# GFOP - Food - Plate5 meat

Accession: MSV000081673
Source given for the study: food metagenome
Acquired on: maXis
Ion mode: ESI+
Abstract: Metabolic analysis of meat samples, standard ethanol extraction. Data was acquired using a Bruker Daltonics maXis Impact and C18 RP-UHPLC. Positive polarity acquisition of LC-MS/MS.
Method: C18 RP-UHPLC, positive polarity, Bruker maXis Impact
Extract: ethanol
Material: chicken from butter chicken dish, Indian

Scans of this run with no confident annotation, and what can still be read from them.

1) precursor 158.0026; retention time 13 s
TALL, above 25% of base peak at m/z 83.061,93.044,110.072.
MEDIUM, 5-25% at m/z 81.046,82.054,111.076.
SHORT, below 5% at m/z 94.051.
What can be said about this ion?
Unknown.

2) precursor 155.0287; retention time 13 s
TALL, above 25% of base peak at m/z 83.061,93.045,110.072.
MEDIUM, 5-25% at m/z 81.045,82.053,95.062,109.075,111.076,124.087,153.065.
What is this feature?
Fragments with one fitting formula: 83.061 C4H7N2+, 81.045 C4H5N2+.

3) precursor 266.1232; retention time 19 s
TALL, above 25% of base peak at m/z 136.062,137.046 [C7H7NO2+•],248.113 [C10H18NO6+ loss of H2O].
MEDIUM, 5-25% at m/z 98.060 [C5H8NO+ loss of C5H12O6],116.071 [C5H10NO2+ loss of C5H10O5],128.070 [C6H10NO2+ loss of C4H10O5],132.075,138.053,182.080 [C9H12NO3+ loss of CH8O4],230.102 [C10H16NO5+ loss of 2 H2O].
What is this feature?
Likely formula C10H19NO7 ([M+H]+, ion C10H20NO7+). Confidence 0.81.
Ranked candidates for C10H19NO7 [M+H]+: 1-[(3-carboxypropyl)amino]-1-deoxy-fructofuranose, O=C(O)CCCNCC1(O)OC(CO)C(O)C1O, p=18%; O=C(O)CCCNCC1(O)OCC(O)C(O)C1O, p=7%; O=CC(NCCCC(=O)O)C(O)C(O)C(O)CO (in silico), p=4%; O=C(O)CCCNC1C(O)OC(CO)C(O)C1O, p=4%; none of these, p=67%

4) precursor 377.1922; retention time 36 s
TALL, above 25% of base peak at m/z 216.123 [C10H18NO4+ loss of C6H11NO4],293.150 [C15H21N2O4+ loss of CH8O4],341.173.
MEDIUM, 5-25% at m/z 116.070 [C5H10NO2+],150.091 [C9H12NO+],180.102 [C10H14NO2+ loss of C6H15NO6],198.113 [C10H16NO3+ loss of C6H13NO5],234.132 [C10H20NO5+ loss of C6H9NO3],295.166 [C15H23N2O4+ loss of CH6O4],359.181 [C16H27N2O7+ loss of H2O].
Identity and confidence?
Likely formula C16H28N2O8 ([M+H]+, ion C16H29N2O8+). Likely class: Carboxylic acids and derivatives. Confidence 0.89.
Ranked candidates for C16H28N2O8 [M+H]+: CC(C)C(NCC(=O)C(O)C(O)C(O)CO)C(=O)N1CCCC1C(=O)O (in silico), p=12%; none of these, p=88%

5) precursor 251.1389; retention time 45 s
TALL, above 25% of base peak at m/z 163.039 [C9H7O3+ caffeoyl acylium].
MEDIUM, 5-25% at m/z 117.034 [C8H5O+ loss of C5H14N2O2],120.080 [C8H10N+ loss of C5H9NO3],135.044 [C8H7O2+ (piece *C=Cc1ccc(O)c(O)c1)],145.027,164.042.
Which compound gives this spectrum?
[M+H]+ of C13H18N2O3, probably Caffeoyl putrescin, NCCCCNC(=O)C=Cc1ccc(O)c(O)c1. Likely class: Cinnamic acids and derivatives. Confidence 0.87.
Ranked candidates for C13H18N2O3 [M+H]+: Caffeoyl putrescin, NCCCCNC(=O)C=Cc1ccc(O)c(O)c1, p=87%; none of these, p=13%

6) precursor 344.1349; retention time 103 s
TALL, above 25% of base peak at m/z 123.044 [C7H7O2+],147.045 [C9H7O2+ loss of C6H15NO6],163.037 [C9H7O3+ loss of C6H15NO5],165.054 [C9H9O3+ loss of C6H13NO5].
MEDIUM, 5-25% at m/z 119.049 [C8H7O+],127.038 [C6H7O3+],135.044 [C8H7O2+],148.048,163.078,164.041.
What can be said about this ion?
[M+NH4]+ of C15H18O8; a weak lead is Coumaroyl Hexoside, O=C(C=Cc1ccc(O)cc1)OC1OC(CO)C(O)C(O)C1O or something close to it. Confidence 0.54.
Ranked candidates for C15H18O8 [M+NH4]+: Coumaroyl Hexoside, O=C(C=Cc1ccc(O)cc1)OC1OC(CO)C(O)C(O)C1O, p=54%; O=C(C=Cc1ccccc1O)OC1OC(CO)C(O)C(O)C1O, p=5%; O=C(C=Cc1ccc(O)cc1)OCC1OC(O)C(O)C(O)C1O, p=4%; O=C(O)C=Cc1ccc(OC2OC(CO)C(O)C(O)C2O)cc1, p=4%; none of these, p=33%

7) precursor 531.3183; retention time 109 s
TALL, above 25% of base peak at m/z 222.113 [C12H16NO3+ (piece *CCCNC(=O)CCc1ccc(O)c(O)c1)],293.185 [C16H25N2O3+ (piece *CCCCNCCCNC(=O)CCc1ccc(O)c(O)c1)],531.319 [C28H43N4O6+ (precursor)].
MEDIUM, 5-25% at m/z 223.114,265.152,294.190.
SHORT, below 5% at m/z 165.056.
What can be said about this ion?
[M+H]+ of C28H42N4O6, probably Kukoamine A, O=C(CCc1ccc(O)c(O)c1)NCCCNCCCCNCCCNC(=O)CCc1ccc(O)c(O)c1. Likely class: Phenols. Confidence 0.82.
Ranked candidates for C28H42N4O6 [M+H]+: Kukoamine A, O=C(CCc1ccc(O)c(O)c1)NCCCNCCCCNCCCNC(=O)CCc1ccc(O)c(O)c1, p=82%; Kukoamine B, NCCCN(CCCCNCCCNC(=O)CCc1ccc(O)c(O)c1)C(=O)CCc1ccc(O)c(O)c1, p=14%; none of these, p=4%

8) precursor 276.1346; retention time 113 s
TALL, above 25% of base peak at m/z 146.060 [C9H8NO+ loss of C5H10N2O2],159.092 [C10H11N2+ loss of C4H7NO3],188.071 [C11H10NO2+ loss of C3H8N2O].
MEDIUM, 5-25% at m/z 118.065 [C8H8N+ loss of C6H10N2O3],130.064 [C9H8N+ loss of C5H10N2O3],132.080 [C9H10N+ loss of C5H8N2O3],144.081 [C10H10N+ loss of C4H8N2O3],147.064,170.059 [C11H8NO+ loss of C3H10N2O2],189.070.
Best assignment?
[M+H]+ of C14H17N3O3; probably Alanyl-tryptophan, CC(N)C(=O)NC(Cc1c[nH]c2ccccc12)C(=O)O or a near isomer. Likely class: Carboxylic acids and derivatives. Confidence 0.71.
Ranked candidates for C14H17N3O3 [M+H]+: Alanyl-tryptophan, CC(N)C(=O)NC(Cc1c[nH]c2ccccc12)C(=O)O, p=71%; none of these, p=29%

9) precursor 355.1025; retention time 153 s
TALL, above 25% of base peak at m/z 205.050 [C11H9O4+ loss of C5H10O5],235.059 [C12H11O5+ loss of C4H8O4].
MEDIUM, 5-25% at m/z 156.080,163.038 [C9H7O3+ loss of C7H12O6],206.054,231.064 [C13H11O4+ loss of C3H8O5],245.078 [C14H13O4+ loss of C2H6O5],259.060 [C14H11O5+ loss of C2H8O4],271.061 [C15H11O5+ loss of CH8O4],301.069 [C16H13O6+ loss of 3 H2O].
What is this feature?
Tentatively Biflorin, Cc1cc(=O)c2c(O)c(C3OC(CO)C(O)C(O)C3O)c(O)cc2o1 (C16H18O9, [M+H]+). Confidence 0.58.
Ranked candidates for C16H18O9 [M+H]+: Biflorin, Cc1cc(=O)c2c(O)c(C3OC(CO)C(O)C(O)C3O)c(O)cc2o1, p=58%; Isobiflorin, Cc1cc(=O)c2c(O)cc(O)c(C3OC(CO)C(O)C(O)C3O)c2o1, p=5%; none of these, p=37%

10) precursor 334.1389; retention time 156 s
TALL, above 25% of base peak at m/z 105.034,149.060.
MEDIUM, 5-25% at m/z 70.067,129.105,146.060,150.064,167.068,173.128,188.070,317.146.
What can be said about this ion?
Formula candidates: C16H20N3O5+ 0.64. Top candidate: [M+H]+ of C16H19N3O5. Under C16H20N3O5+: main product ions: 188.070 C11H10NO2+, 149.060 C9H9O2+, 146.060 C9H8NO+, 105.034 C7H5O+.

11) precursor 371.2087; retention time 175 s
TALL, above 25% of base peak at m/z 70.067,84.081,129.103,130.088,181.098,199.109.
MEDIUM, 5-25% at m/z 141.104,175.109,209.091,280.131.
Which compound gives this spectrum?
Fragments with one fitting formula: 129.103 C6H13N2O+, 84.081 C5H10N+. Possible markers: 84.081 (lysine or pipecolate immonium).

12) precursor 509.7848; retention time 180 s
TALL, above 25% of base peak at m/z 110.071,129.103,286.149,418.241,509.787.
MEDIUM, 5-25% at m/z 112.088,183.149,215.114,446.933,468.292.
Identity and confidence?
Fragments with one fitting formula: 129.103 C6H13N2O+.

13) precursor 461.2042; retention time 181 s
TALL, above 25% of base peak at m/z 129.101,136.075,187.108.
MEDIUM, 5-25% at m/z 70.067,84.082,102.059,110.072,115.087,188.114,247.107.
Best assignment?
Fragments with one fitting formula: 115.087 C5H11N2O+.

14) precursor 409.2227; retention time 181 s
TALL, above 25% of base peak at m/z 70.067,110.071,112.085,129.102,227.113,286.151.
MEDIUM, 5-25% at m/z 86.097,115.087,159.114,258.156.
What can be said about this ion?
Fragments with one fitting formula: 115.087 C5H11N2O+, 86.097 C5H12N+. Possible markers: 86.097 (leucine or isoleucine immonium).

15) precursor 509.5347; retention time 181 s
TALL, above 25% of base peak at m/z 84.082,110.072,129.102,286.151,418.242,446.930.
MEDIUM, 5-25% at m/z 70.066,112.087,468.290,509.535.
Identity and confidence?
Fragments with one fitting formula: 70.066 C4H8N+. Possible markers: 70.066 (proline immonium).

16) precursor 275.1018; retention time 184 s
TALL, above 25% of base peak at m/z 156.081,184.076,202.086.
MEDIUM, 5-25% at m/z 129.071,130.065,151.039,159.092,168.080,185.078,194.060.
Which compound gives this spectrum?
Formula candidates: C14H15N2O4+ 0.81. Top candidate: [M+H]+ of C14H14N2O4. Under C14H15N2O4+: peaks explained: 202.086 C12H12NO2+, 194.060 C13H8NO+, 184.076 C12H10NO+, 168.080 C12H10N+, 159.092 C10H11N2+, 156.081 C11H10N+, 151.039 C8H7O3+, 130.065 C9H8N+.

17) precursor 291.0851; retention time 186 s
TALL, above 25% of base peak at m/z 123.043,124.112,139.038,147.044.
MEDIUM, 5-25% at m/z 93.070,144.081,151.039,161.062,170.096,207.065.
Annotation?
Fragments with one fitting formula: 170.096 C12H12N+, 144.081 C10H10N+, 93.070 C7H9+.

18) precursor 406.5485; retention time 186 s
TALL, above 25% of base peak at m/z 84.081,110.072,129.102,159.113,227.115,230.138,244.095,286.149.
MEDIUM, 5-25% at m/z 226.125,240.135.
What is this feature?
Fragments with one fitting formula: 84.081 C5H10N+. Possible markers: 84.081 (lysine or pipecolate immonium).

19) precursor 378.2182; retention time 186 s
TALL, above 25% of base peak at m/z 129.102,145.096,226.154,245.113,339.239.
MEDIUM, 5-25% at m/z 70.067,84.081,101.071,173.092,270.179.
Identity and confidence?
Fragments with one fitting formula: 145.096 C6H13N2O2+, 101.071 C4H9N2O+, 84.081 C5H10N+. Possible markers: 84.081 (lysine or pipecolate immonium).

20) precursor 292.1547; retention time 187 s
TALL, above 25% of base peak at m/z 123.045 [C7H7O2+ loss of C9H15NO2],124.112 [C8H14N+ loss of C8H8O4],139.039 [C7H7O3+ loss of C9H15NO],144.081 [C10H10N+ loss of C6H12O4],147.045 [C9H7O2+ loss of C7H15NO2],292.154 [C16H22NO4+ (precursor)].
MEDIUM, 5-25% at m/z 93.070 [C7H9+ loss of C9H13NO4],119.050,151.040,207.066.
Best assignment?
[M+H]+ of C16H21NO4; a weak lead is COc1cc(C(=O)OC2CC3CCC(C2)N3C)ccc1O or something close to it. Confidence 0.60.
Ranked candidates for C16H21NO4 [M+H]+: COc1cc(C(=O)OC2CC3CCC(C2)N3C)ccc1O, p=33%; none of these, p=67%

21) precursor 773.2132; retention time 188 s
TALL, above 25% of base peak at m/z 303.050 [C15H11O7+],465.103 [C21H21O12+].
MEDIUM, 5-25% at m/z 304.052,466.106.
Annotation?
[M+H]+ of C33H40O21; a weak lead is CC1OC(OCC2OC(Oc3cc(O)c4c(=O)c(OC5OC(CO)C(O)C(O)C5O)c(-c5ccc(O)c(O)c5)oc4c3)C(O)C(O)C2O)C(O)C(O)C1O or something close to it. Likely class: Flavonoids. Confidence 0.53.

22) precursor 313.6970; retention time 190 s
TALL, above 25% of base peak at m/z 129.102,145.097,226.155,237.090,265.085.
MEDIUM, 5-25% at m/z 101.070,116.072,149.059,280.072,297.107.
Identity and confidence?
Fragments with one fitting formula: 101.070 C4H9N2O+.

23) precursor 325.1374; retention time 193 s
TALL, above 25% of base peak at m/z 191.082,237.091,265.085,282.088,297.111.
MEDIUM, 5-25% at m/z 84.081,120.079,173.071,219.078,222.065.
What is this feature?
Probably not a sample metabolite as such: calcium adduct ion, CaC15H27NO2S+. Confidence 0.53.

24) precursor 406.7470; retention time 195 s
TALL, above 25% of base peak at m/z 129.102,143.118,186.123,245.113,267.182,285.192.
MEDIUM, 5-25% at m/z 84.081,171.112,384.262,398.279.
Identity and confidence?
Fragments with one fitting formula: 84.081 C5H10N+. Possible markers: 84.081 (lysine or pipecolate immonium).

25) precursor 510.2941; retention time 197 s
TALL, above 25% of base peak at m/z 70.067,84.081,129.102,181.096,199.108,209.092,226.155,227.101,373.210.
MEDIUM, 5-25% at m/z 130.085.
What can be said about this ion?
Fragments with one fitting formula: 84.081 C5H10N+. Possible markers: 84.081 (lysine or pipecolate immonium).

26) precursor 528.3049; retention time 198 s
TALL, above 25% of base peak at m/z 102.055 [C4H8NO2+],129.102 [C6H13N2O+],173.090,199.108 [C9H15N2O3+],226.155 [C11H20N3O2+],373.208 [C16H29N4O6+ loss of C8H13NO2].
MEDIUM, 5-25% at m/z 70.066 [C4H8N+],110.070 [C5H8N3+],126.055 [C6H8NO2+],227.102 [C10H15N2O4+].
What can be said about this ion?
Tentative composition C24H42N5O8+. This ion alone may not settle the call. Confidence 0.64.

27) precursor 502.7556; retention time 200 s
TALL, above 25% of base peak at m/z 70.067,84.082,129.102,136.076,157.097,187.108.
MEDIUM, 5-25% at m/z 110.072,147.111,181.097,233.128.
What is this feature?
No confident match or formula.

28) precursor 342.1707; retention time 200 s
TALL, above 25% of base peak at m/z 129.102,237.093,265.085 [C17H13O3+ loss of C3H11NO],282.089 [C17H14O4+•],297.112 [C18H17O4+ loss of C2H7N],342.170 [C20H24NO4+ (precursor)].
MEDIUM, 5-25% at m/z 177.053,186.122,266.091,298.117.
What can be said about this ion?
The ion is C20H24NO4+. Likely class: Aporphines. Confidence 1.00.
Ranked candidates for C20H23NO4 [M+H]+: Magnoflorine, COc1cc2c3c(c1[O-])-c1c(ccc(OC)c1O)CC3[N+](C)(C)CC2, p=30%; none of these, p=70%

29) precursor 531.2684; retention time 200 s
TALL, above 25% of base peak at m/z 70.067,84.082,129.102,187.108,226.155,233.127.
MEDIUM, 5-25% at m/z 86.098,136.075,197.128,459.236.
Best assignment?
No confident match or formula.

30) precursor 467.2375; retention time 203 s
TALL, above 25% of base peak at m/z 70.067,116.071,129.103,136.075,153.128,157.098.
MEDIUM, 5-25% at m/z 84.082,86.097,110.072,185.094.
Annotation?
Fragments with one fitting formula: 153.128 C10H17O+, 116.071 C5H10NO2+, 86.097 C5H12N+. Possible markers: 86.097 (leucine or isoleucine immonium).

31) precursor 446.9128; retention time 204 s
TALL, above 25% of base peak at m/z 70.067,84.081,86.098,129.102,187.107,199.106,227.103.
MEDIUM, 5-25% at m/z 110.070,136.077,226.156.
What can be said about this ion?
Fragments with one fitting formula: 84.081 C5H10N+. Possible markers: 84.081 (lysine or pipecolate immonium).

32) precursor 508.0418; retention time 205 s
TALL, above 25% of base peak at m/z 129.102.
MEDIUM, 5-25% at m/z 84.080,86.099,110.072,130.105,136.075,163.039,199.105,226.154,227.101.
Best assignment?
Fragments with one fitting formula: 84.080 C5H10N+.

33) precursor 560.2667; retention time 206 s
TALL, above 25% of base peak at m/z 84.082,102.055 [C4H8NO2+],129.103 [C6H13N2O+],187.071 [C7H11N2O4+],274.117 [C14H16N3O3+],342.167,393.223,466.908,467.244 [C26H33N3O5+•],560.266 [C27H38N5O8+ (precursor)].
What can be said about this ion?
[M+H]+ of C27H37N5O8; a weak lead is CC(N)C(=O)N1CCCC1C(=O)NC(Cc1ccccc1)C(=O)N1CCCC1C(=O)NC(CCC(=O)O)C(=O)O or something close to it. This scan alone may not settle the call. Confidence 0.56.
Ranked candidates for C27H37N5O8 [M+H]+: CC(N)C(=O)N1CCCC1C(=O)NC(Cc1ccccc1)C(=O)N1CCCC1C(=O)NC(CCC(=O)O)C(=O)O, p=56%; none of these, p=44%

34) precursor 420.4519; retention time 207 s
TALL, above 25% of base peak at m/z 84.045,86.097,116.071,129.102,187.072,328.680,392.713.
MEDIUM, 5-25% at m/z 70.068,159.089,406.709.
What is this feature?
Fragments with one fitting formula: 116.071 C5H10NO2+, 86.097 C5H12N+, 84.045 C4H6NO+. Possible markers: 86.097 (leucine or isoleucine immonium), 84.045 (glutamate or glutamine fragment).
